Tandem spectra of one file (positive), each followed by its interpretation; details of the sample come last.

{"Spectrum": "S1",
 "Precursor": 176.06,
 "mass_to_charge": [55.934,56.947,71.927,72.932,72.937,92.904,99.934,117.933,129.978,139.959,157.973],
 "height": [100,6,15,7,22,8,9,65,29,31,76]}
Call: Likely inorganic or metal-containing ion. This scan alone may not settle the call. RT = 0.7 min

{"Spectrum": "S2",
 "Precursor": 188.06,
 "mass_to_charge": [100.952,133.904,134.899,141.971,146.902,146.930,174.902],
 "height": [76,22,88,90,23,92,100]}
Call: Likely inorganic or metal-containing ion. This scan alone may not settle the call. RT = 0.7 min

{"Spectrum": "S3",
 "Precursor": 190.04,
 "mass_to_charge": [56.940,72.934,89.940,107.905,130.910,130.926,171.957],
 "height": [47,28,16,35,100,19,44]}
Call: Likely inorganic or metal-containing ion. This scan alone may not settle the call. RT = 0.7 min

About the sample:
Sample origin: Mus musculus
Mass spectrometer: ABI Sciex 5600 TripleTOF
Study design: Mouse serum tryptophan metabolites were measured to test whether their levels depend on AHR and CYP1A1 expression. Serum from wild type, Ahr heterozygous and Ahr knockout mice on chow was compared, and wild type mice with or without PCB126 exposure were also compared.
Material: serum
Genotype: Ahr heterozygous (Ahr+/-)
Treatment: none (chow diet)
This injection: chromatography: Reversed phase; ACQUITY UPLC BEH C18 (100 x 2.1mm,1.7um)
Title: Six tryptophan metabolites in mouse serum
